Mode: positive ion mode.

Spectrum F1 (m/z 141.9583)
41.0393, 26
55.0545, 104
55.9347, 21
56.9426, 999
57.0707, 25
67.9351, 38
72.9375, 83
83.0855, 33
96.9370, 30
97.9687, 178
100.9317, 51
Likely inorganic or metal-containing ion. Estimated probability 0.80. Elutes at 900 s.

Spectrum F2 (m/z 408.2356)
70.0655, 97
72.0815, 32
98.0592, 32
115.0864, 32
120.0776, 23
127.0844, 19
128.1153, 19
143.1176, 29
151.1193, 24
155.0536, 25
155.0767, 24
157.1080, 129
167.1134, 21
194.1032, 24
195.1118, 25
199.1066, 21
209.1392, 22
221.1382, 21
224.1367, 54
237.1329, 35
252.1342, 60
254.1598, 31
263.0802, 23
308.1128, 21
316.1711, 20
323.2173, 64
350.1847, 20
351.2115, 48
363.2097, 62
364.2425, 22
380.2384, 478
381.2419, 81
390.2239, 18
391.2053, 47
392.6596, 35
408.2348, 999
Low-mass fragments fit 157.1080 C6H13N4O+, 143.1176 C7H15N2O+, 115.0864 C5H11N2O+, 70.0655 C4H8N+. Often a marker: 70.0655 (proline immonium); isomers are possible. Tentative formulas, best first: C18H30N7O4+ (73% of fragment height). Elutes at 856 s.

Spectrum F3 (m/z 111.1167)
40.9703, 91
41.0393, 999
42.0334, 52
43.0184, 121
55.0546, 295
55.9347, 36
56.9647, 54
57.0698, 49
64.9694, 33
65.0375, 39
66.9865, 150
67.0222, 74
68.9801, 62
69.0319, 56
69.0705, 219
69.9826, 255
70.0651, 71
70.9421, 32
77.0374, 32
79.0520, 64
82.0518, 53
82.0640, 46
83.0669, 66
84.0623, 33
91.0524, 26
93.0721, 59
Ion formula probably C8H15+. May be an in-source fragment. Estimated probability 0.90. Elutes at 899 s.
Fragment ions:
m/z 41.0393 C3H5+ loss of C5H10
m/z 55.0546 C4H7+ loss of C4H8
m/z 57.0698 C4H9+ loss of C4H6
m/z 69.0705 C5H9+ loss of C3H6

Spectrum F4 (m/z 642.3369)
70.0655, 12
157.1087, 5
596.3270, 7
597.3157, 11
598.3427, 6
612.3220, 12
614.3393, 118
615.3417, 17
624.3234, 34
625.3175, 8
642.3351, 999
Losses from the precursor: H2O to 624.3234, CO to 614.3393. Low-mass fragments fit 70.0655 C4H8N+. Tentative formulas, best first: C46H44NO2+ (83% of fragment height). Elutes at 848 s.

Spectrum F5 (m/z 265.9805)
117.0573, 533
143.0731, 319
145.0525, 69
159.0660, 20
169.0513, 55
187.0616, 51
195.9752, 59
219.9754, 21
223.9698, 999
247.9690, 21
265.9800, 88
C11H9BrNO2+; most likely C11H8BrNO2 as [M+H]+. No structure assigned. Estimated probability 0.73. Elutes at 838 s.
Fragment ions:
m/z 117.0573 C8H7N+•
m/z 143.0731 C10H9N+•
m/z 195.9752 C8H7BrN+ loss of C3H2O2
m/z 223.9698 C9H7BrNO+ loss of C2H2O
m/z 265.9800 precursor

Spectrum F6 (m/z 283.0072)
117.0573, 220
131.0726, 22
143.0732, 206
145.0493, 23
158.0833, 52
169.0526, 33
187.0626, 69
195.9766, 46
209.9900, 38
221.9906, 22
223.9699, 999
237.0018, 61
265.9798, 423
Tentatively 5-Bromo-tryptophan, NC(Cc1c[nH]c2ccc(Br)cc12)C(=O)O or a related isomer (C11H11BrN2O2, [M+H]+). Estimated probability 0.51. Elutes at 841 s.
Ranked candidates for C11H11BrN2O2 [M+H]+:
5-Bromo-tryptophan, NC(Cc1c[nH]c2ccc(Br)cc12)C(=O)O, p=0.22
2-amino-3-(6-bromo-1H-indol-3-yl)propanoic acid, NC(Cc1c[nH]c2cc(Br)ccc12)C(=O)O, p=0.18
not listed, p=0.60
Fragment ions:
m/z 117.0573 C8H7N+•
m/z 143.0732 C10H9N+•
m/z 223.9699 C9H7BrNO+ loss of C2H5NO
m/z 237.0018 C10H10BrN2+ loss of CH2O2
m/z 265.9798 C11H9BrNO2+ loss of NH3

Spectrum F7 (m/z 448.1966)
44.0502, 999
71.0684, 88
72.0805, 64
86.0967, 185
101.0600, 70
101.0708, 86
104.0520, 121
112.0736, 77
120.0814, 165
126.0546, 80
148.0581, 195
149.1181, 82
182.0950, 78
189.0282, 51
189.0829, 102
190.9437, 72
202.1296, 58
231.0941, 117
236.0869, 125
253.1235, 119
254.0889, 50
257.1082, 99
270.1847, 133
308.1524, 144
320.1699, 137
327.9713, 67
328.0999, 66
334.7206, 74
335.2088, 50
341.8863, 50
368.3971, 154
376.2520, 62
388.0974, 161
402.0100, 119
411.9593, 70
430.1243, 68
Low-mass fragments fit 126.0546 C6H8NO2+, 101.0708 C4H9N2O+, 101.0600 C5H9O2+, 86.0967 C5H12N+, 72.0805 C4H10N+. Often a marker: 86.0967 (leucine or isoleucine immonium); isomers are possible. Elutes at 867 s.

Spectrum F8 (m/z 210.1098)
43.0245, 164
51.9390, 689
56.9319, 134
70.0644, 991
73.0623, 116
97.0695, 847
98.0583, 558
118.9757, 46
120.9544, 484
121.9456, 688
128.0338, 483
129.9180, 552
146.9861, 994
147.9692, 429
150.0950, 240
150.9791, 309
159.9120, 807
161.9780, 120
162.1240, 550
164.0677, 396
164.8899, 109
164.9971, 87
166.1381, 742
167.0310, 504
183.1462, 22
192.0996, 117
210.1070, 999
Losses from the precursor: H2O to 192.0996, C2H6O to 164.0677. Low-mass fragments fit 70.0644 C4H8N+. Often a marker: 70.0644 (proline immonium); isomers are possible. Elutes at 902 s.

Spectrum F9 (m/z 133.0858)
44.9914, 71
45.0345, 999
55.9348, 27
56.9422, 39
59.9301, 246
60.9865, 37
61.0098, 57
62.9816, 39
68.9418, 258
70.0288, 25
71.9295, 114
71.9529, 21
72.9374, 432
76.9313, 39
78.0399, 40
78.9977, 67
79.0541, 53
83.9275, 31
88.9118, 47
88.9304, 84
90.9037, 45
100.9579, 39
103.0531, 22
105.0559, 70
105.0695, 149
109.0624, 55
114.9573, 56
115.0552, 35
C6H13O3+; most likely C6H12O3 as [M+H]+. No structure assigned. Elutes at 875 s.

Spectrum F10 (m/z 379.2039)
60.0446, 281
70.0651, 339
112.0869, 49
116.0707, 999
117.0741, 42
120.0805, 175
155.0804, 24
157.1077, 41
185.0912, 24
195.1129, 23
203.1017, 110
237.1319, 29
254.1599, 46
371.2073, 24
Low-mass fragments fit 120.0805 C8H10N+, 116.0707 C5H10NO2+, 70.0651 C4H8N+, 60.0446 C2H6NO+. Often a marker: 120.0805 (phenylalanine immonium), 70.0651 (proline immonium); isomers are possible. Elutes at 858 s.

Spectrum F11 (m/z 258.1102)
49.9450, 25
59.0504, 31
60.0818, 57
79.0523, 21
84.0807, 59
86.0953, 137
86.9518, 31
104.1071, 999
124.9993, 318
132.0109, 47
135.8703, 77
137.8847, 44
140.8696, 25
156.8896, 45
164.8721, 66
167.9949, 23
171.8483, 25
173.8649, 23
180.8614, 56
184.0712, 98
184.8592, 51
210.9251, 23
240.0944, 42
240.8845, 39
Low-mass fragments fit 104.1071 C5H14NO+, 84.0807 C5H10N+. Often a marker: 104.1071 (choline); isomers are possible. Tentative formulas, best first: C8H21NO6P+ (32% of fragment height). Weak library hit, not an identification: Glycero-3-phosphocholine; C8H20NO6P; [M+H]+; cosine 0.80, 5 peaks. Elutes at 912 s.

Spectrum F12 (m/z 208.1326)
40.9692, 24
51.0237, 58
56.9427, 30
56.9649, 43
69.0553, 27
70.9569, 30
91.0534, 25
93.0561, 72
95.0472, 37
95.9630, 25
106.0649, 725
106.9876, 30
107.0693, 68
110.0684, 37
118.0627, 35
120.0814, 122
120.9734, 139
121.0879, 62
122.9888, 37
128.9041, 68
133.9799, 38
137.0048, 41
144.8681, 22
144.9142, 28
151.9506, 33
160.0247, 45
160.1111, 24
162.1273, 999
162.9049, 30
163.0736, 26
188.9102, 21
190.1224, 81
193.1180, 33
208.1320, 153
Ion formula probably C12H18NO2+. The call may need more than this one scan. Estimated probability 0.73. Elutes at 897 s.
Fragment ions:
m/z 51.0237 C4H3+
m/z 106.0649 C7H8N+
m/z 120.0814 C8H10N+ loss of C4H8O2
m/z 162.1273 C11H16N+ loss of CH2O2
m/z 190.1224 C12H16NO+ loss of H2O
m/z 208.1320 precursor

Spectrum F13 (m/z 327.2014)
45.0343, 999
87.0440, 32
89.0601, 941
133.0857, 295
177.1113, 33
Likely heptaethylene glycol, OCCOCCOCCOCCOCCOCCOCCO or a close isomer (C14H30O8, [M+H]+). Estimated probability 0.84. Elutes at 869 s.
Ranked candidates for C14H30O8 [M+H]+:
heptaethylene glycol, OCCOCCOCCOCCOCCOCCOCCO, p=0.46
not listed, p=0.54
Fragment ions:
m/z 45.0343 C2H5O+
m/z 89.0601 C4H9O2+
m/z 133.0857 C6H13O3+

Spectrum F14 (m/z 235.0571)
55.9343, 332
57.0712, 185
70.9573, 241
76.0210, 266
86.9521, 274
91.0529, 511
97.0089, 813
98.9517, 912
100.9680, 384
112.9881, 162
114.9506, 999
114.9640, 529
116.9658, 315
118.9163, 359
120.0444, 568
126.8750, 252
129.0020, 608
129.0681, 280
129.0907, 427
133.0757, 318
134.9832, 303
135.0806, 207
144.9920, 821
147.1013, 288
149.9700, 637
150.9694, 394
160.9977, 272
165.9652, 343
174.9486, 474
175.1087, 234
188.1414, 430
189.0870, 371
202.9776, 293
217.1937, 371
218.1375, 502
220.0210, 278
Low-mass fragments fit 135.0806 C9H11O+. Elutes at 885 s.

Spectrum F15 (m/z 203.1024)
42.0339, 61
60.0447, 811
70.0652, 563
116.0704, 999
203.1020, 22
Likely Ser-Pro, NC(CO)C(=O)N1CCCC1C(=O)O or a close isomer (C8H14N2O4, [M+H]+). Estimated probability 0.71. Elutes at 855 s.
Ranked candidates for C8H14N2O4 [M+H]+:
Ser-Pro, NC(CO)C(=O)N1CCCC1C(=O)O, p=0.71
not listed, p=0.29
Fragment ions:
m/z 42.0339 C2H4N+
m/z 60.0447 C2H6NO+
m/z 70.0652 C4H8N+
m/z 116.0704 C5H10NO2+ loss of C3H5NO2
m/z 203.1020 precursor

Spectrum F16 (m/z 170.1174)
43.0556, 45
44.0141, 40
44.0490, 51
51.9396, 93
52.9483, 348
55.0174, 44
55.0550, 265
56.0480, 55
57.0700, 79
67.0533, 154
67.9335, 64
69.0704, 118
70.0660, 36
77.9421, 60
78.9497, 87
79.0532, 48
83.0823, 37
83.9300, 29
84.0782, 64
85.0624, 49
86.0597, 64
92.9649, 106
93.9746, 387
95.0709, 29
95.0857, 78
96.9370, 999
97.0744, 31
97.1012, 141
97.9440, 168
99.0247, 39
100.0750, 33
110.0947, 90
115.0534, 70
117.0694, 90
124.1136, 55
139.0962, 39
Ion formula probably C9H16NO2+. Much of the strong signal is not assigned to this ion. Elutes at 904 s.

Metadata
Organism: Homo sapiens
MS platform: 6545 Q-TOF LC/MS
Study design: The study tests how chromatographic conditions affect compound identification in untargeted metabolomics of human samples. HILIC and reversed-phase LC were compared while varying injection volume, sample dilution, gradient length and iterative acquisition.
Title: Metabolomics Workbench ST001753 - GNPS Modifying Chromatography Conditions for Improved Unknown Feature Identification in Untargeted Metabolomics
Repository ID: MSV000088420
